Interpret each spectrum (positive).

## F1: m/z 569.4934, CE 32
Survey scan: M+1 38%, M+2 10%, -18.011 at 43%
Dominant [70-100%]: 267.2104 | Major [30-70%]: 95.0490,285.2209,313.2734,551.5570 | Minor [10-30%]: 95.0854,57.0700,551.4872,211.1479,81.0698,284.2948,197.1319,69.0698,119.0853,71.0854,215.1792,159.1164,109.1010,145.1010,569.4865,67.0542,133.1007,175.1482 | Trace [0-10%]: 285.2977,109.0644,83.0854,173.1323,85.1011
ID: Tentative composition C38H65O3+. Estimated probability 0.86. Observed at 9.2 min.
Annotated peaks: 569.4865 C38H65O3+ precursor; 313.2734 C19H37O3+; 285.2209 C20H29O+; 267.2104 C20H27+; 215.1792 C16H23+; 211.1479 C16H19+; 197.1319 C15H17+; 175.1482 C13H19+; 173.1323 C13H17+; 159.1164 C12H15+; 145.1010 C11H13+; 133.1007 C10H13+; 119.0853 C9H11+; 109.1010 C8H13+; 109.0644 C7H9O+; 95.0854 C7H11+; 95.0490 C6H7O+; 85.1011 C6H13+; 83.0854 C6H11+; 81.0698 C6H9+; 71.0854 C5H11+; 69.0698 C5H9+; 67.0542 C5H7+; 57.0700 C4H9+

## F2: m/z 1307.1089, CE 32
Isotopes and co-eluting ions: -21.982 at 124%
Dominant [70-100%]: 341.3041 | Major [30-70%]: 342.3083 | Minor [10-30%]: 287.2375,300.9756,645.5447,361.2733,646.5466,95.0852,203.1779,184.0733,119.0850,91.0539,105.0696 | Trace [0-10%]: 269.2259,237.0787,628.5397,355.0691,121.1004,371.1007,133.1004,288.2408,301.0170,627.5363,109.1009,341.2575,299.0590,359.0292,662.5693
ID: Tentative composition C82H148NO10+. Observed at 9.1 min.
Annotated peaks: 361.2733 C23H37O3+; 341.3041 C21H41O3+; 301.0170 C11H9O10+; 287.2375 C20H31O+; 269.2259 C20H29+; 203.1779 C15H23+; 184.0733 C9H12O4+•; 133.1004 C10H13+; 119.0850 C9H11+; 109.1009 C8H13+; 105.0696 C8H9+; 95.0852 C7H11+; 91.0539 C7H7+

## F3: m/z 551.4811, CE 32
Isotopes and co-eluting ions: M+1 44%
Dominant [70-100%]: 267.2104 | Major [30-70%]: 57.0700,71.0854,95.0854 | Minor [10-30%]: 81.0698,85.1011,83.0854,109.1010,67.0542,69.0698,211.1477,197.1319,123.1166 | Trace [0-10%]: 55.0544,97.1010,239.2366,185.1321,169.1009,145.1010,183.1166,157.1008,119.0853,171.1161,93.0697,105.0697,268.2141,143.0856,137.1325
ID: Tentative composition C38H63O2+. Another ion of the same compound would help confirm this. Estimated probability 0.82. Observed at 9.2 min.
Annotated peaks: 267.2104 C20H27+; 239.2366 C16H31O+; 211.1477 C16H19+; 197.1319 C15H17+; 185.1321 C14H17+; 183.1166 C14H15+; 171.1161 C13H15+; 169.1009 C13H13+; 157.1008 C12H13+; 145.1010 C11H13+; 119.0853 C9H11+; 109.1010 C8H13+; 97.1010 C7H13+; 95.0854 C7H11+; 85.1011 C6H13+; 83.0854 C6H11+; 81.0698 C6H9+; 71.0854 C5H11+; 69.0698 C5H9+; 67.0542 C5H7+; 57.0700 C4H9+; 55.0544 C4H7+

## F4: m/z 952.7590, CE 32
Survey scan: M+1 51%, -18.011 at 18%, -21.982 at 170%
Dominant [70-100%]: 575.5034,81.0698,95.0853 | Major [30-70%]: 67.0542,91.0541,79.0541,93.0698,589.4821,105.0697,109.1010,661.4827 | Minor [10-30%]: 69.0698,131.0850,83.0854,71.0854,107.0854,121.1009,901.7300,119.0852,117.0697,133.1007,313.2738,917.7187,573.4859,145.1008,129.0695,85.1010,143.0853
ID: Precursor loses H2O + NH3 to 917.7187. By mass alone: 145.1008 C11H13+, 143.0853 C11H11+, 133.1007 C10H13+, 131.0850 C10H11+, 129.0695 C10H9+, 119.0852 C9H11+, 117.0697 C9H9+, 109.1010 C8H13+, 107.0854 C8H11+, 105.0697 C8H9+, 95.0853 C7H11+, 93.0698 C7H9+, 91.0541 C7H7+, 85.1010 C6H13+, 83.0854 C6H11+, 81.0698 C6H9+, 79.0541 C6H7+, 71.0854 C5H11+, 69.0698 C5H9+, 67.0542 C5H7+. Often a marker: 91.0541 (benzyl or tropylium); isomers are possible. No confident formula. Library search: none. Observed at 9.2 min.

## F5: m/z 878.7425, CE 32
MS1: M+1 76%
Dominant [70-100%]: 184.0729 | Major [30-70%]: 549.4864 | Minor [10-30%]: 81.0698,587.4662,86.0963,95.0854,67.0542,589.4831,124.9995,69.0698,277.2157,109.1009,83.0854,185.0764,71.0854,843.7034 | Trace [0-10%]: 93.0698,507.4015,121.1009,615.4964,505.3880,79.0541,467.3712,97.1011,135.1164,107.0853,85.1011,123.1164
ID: Precursor loses H2O + NH3 to 843.7034. By mass alone: 135.1164 C10H15+, 109.1009 C8H13+, 107.0853 C8H11+, 97.1011 C7H13+, 95.0854 C7H11+, 93.0698 C7H9+, 86.0963 C5H12N+, 85.1011 C6H13+, 83.0854 C6H11+, 81.0698 C6H9+, 79.0541 C6H7+, 71.0854 C5H11+, 69.0698 C5H9+, 67.0542 C5H7+. No confident formula. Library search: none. Observed at 9.2 min.

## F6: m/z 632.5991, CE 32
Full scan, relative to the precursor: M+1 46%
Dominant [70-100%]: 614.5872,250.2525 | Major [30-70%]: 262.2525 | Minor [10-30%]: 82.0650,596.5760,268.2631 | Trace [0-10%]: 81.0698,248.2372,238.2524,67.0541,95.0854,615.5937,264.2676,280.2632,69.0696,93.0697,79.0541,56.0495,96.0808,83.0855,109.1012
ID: Tentatively the lipid Cer 41:3;O2 (C41H77NO3, [M+H]+). Estimated probability 0.57. Observed at 9.1 min.
Annotated peaks: 614.5872 C41H76NO2+; 596.5760 C41H74NO+; 280.2632 C18H34NO+; 268.2631 C17H34NO+; 264.2676 C18H34N+; 262.2525 C18H32N+; 250.2525 C17H32N+; 248.2372 C17H30N+; 238.2524 C16H32N+; 95.0854 C7H11+; 93.0697 C7H9+; 82.0650 C5H8N+; 81.0698 C6H9+; 79.0541 C6H7+; 69.0696 C5H9+; 67.0541 C5H7+

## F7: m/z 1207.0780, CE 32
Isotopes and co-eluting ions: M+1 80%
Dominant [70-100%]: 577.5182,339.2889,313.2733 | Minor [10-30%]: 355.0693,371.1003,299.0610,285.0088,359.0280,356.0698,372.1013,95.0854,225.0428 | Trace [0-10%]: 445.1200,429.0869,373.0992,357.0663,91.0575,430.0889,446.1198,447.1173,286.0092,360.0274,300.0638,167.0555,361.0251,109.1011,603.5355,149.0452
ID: Ion formula C74H144NO10+; adduct and structure open. Another ion of the same compound would help confirm this. Observed at 9.1 min.

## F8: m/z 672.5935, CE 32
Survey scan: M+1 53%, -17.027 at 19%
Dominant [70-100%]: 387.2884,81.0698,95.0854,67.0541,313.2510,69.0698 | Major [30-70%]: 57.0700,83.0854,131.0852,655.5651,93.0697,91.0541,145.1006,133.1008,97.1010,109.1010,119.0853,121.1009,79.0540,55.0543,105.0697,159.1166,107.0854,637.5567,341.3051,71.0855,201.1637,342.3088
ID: Tentative composition C43H78NO4+. Observed at 9.1 min.
Annotated peaks: 655.5651 C43H75O4+; 637.5567 C43H73O3+; 387.2884 C25H39O3+; 341.3051 C21H41O3+; 313.2510 C22H33O+; 201.1637 C15H21+; 159.1166 C12H15+; 145.1006 C11H13+; 133.1008 C10H13+; 131.0852 C10H11+; 119.0853 C9H11+; 109.1010 C8H13+; 107.0854 C8H11+; 105.0697 C8H9+; 97.1010 C7H13+; 95.0854 C7H11+; 93.0697 C7H9+; 91.0541 C7H7+; 83.0854 C6H11+; 81.0698 C6H9+; 79.0540 C6H7+; 71.0855 C5H11+; 69.0698 C5H9+; 67.0541 C5H7+; 57.0700 C4H9+; 55.0543 C4H7+

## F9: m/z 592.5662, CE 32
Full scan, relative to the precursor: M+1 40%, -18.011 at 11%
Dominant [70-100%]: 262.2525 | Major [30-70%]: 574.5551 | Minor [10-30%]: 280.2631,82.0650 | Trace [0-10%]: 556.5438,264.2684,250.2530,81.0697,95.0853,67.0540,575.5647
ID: Tentatively the lipid Cer 38:2;O2 (C38H73NO3, [M+H]+). Estimated probability 0.57. Observed at 9.0 min.
Annotated peaks: 574.5551 C38H72NO2+; 556.5438 C38H70NO+; 280.2631 C18H34NO+; 264.2684 C18H34N+; 262.2525 C18H32N+; 250.2530 C17H32N+; 82.0650 C5H8N+

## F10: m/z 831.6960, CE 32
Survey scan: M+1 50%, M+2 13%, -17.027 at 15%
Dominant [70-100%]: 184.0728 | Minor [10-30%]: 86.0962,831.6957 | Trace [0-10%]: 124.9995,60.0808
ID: Tentative composition C47H96N2O7P+. Another ion of the same compound would help confirm this. Estimated probability 0.59. Observed at 9.0 min.
Annotated peaks: 831.6957 C47H96N2O7P+ precursor; 184.0728 C5H15NO4P+; 124.9995 C2H6O4P+; 86.0962 C5H12N+

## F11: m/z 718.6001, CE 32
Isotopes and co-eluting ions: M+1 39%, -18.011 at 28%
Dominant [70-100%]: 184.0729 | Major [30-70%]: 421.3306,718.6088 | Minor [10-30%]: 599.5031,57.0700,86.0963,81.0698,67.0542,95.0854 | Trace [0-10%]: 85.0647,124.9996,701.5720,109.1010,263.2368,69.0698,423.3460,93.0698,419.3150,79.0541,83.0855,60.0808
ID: By mass alone: 109.1010 C8H13+, 95.0854 C7H11+, 86.0963 C5H12N+, 81.0698 C6H9+, 67.0542 C5H7+, 57.0700 C4H9+. No confident formula. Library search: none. Observed at 9.2 min.

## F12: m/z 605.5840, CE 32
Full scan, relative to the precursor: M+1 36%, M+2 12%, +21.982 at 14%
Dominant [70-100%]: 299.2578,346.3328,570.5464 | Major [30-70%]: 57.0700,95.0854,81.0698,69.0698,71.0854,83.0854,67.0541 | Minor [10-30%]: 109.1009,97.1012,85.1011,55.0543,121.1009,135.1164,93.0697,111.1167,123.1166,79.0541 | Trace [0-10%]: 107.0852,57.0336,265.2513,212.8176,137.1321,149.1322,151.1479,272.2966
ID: Precursor loses H2O + NH3 to 570.5464. By mass alone: 149.1322 C11H17+, 137.1321 C10H17+, 135.1164 C10H15+, 111.1167 C8H15+, 109.1009 C8H13+, 107.0852 C8H11+, 97.1012 C7H13+, 95.0854 C7H11+, 93.0697 C7H9+, 85.1011 C6H13+, 83.0854 C6H11+, 81.0698 C6H9+, 79.0541 C6H7+, 71.0854 C5H11+, 69.0698 C5H9+, 67.0541 C5H7+, 57.0700 C4H9+, 57.0336 C3H5O+, 55.0543 C4H7+. No confident formula. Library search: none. Observed at 9.0 min.

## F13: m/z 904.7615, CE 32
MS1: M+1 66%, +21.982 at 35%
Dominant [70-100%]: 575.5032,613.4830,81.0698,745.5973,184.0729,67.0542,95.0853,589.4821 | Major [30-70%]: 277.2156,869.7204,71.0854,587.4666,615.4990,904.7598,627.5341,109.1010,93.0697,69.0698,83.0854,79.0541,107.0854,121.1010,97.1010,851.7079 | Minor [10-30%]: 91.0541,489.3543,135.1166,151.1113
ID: Precursor loses H2O + NH3 to 869.7204. By mass alone: 135.1166 C10H15+, 109.1010 C8H13+, 107.0854 C8H11+, 97.1010 C7H13+, 95.0853 C7H11+, 93.0697 C7H9+, 91.0541 C7H7+, 83.0854 C6H11+, 81.0698 C6H9+, 79.0541 C6H7+, 71.0854 C5H11+, 69.0698 C5H9+, 67.0542 C5H7+. Often a marker: 91.0541 (benzyl or tropylium); isomers are possible. No confident formula. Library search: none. Observed at 9.1 min.

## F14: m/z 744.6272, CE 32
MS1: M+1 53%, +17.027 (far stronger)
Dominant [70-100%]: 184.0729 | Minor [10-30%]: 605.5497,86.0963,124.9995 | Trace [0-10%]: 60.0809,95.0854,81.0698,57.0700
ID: Tentative composition C43H87NO6P+. Estimated probability 0.81. Observed at 9.1 min.
Annotated peaks: 184.0729 C5H15NO4P+; 124.9995 C2H6O4P+; 86.0963 C5H12N+
Ranked candidates for C43H87NO6P [M]+: 0.12 CCCCCCCCCCCCCCCCCC(=O)C(COP(=O)(O)OCC[N+](C)(C)C)C(=O)CCCCCCCCCCCCCCCCC; 0.88 something else

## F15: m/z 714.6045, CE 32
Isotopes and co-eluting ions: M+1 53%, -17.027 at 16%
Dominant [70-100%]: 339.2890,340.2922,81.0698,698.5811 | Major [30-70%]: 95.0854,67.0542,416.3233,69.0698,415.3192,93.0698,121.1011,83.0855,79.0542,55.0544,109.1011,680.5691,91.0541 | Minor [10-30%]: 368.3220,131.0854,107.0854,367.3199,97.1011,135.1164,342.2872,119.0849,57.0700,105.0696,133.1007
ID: C45H80NO5+; most likely C45H76O5 as [M+NH4]+. No structure assigned. Class: Glycerolipids. Estimated probability 0.93. Observed at 9.1 min.
Annotated peaks: 698.5811 C45H78O5+•; 680.5691 C45H76O4+•; 415.3192 C27H43O3+; 367.3199 C23H43O3+; 339.2890 C21H39O3+; 135.1164 C10H15+; 133.1007 C10H13+; 131.0854 C10H11+; 119.0849 C9H11+; 109.1011 C8H13+; 107.0854 C8H11+; 105.0696 C8H9+; 97.1011 C7H13+; 95.0854 C7H11+; 93.0698 C7H9+; 91.0541 C7H7+; 83.0855 C6H11+; 81.0698 C6H9+; 79.0542 C6H7+; 69.0698 C5H9+; 67.0542 C5H7+; 57.0700 C4H9+; 55.0544 C4H7+

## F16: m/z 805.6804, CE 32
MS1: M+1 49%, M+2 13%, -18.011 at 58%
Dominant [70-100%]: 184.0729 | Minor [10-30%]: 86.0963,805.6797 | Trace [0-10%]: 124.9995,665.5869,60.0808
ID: Tentative composition C45H94N2O7P+. Estimated probability 0.74. Observed at 9.1 min.
Annotated peaks: 805.6797 C45H94N2O7P+ precursor; 184.0729 C5H15NO4P+; 124.9995 C2H6O4P+; 86.0963 C5H12N+

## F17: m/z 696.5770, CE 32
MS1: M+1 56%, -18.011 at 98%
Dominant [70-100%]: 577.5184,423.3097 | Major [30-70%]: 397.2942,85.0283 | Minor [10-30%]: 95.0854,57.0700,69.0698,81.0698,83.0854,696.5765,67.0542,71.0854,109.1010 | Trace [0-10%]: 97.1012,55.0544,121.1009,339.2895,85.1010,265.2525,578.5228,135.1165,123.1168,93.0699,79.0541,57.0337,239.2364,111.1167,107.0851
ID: Tentative composition C41H78NO7+. Observed at 9.1 min.
Annotated peaks: 696.5765 C41H78NO7+ precursor; 577.5184 C37H69O4+; 423.3097 C25H43O5+; 397.2942 C23H41O5+; 339.2895 C21H39O3+; 265.2525 C18H33O+; 135.1165 C10H15+; 109.1010 C8H13+; 97.1012 C7H13+; 95.0854 C7H11+; 93.0699 C7H9+; 85.1010 C6H13+; 85.0283 C4H5O2+; 83.0854 C6H11+; 81.0698 C6H9+; 71.0854 C5H11+; 69.0698 C5H9+; 67.0542 C5H7+; 57.0700 C4H9+; 55.0544 C4H7+

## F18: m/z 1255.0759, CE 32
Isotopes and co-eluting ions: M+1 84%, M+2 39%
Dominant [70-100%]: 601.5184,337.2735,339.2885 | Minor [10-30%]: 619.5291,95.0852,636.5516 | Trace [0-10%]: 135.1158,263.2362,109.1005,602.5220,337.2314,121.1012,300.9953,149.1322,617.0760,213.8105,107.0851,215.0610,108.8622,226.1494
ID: Ion formula C78H144NO10+; adduct and structure open. Class: Glycerolipids. Another ion of the same compound would help confirm this. Estimated probability 0.98. Observed at 9.0 min.
Annotated peaks: 339.2885 C21H39O3+; 337.2735 C21H37O3+; 263.2362 C18H31O+; 149.1322 C11H17+; 135.1158 C10H15+; 109.1005 C8H13+; 107.0851 C8H11+; 95.0852 C7H11+

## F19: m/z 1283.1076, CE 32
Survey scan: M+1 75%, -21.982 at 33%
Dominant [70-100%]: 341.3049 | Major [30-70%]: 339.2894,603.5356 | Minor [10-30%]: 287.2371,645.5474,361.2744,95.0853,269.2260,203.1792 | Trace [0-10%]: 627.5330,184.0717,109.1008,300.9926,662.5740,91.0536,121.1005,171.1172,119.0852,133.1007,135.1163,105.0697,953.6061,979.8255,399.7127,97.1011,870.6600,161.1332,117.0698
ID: Tentative composition C80H148NO10+. Observed at 9.1 min.
Annotated peaks: 979.8255 C63H111O7+; 361.2744 C23H37O3+; 341.3049 C21H41O3+; 339.2894 C21H39O3+; 287.2371 C20H31O+; 269.2260 C20H29+; 203.1792 C15H23+; 171.1172 C13H15+; 161.1332 C12H17+; 135.1163 C10H15+; 133.1007 C10H13+; 119.0852 C9H11+; 109.1008 C8H13+; 105.0697 C8H9+; 97.1011 C7H13+; 95.0853 C7H11+; 91.0536 C7H7+

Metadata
Organism: Mus musculus
Instrument: Thermo Q Exactive HF hybrid Orbitrap
Sample: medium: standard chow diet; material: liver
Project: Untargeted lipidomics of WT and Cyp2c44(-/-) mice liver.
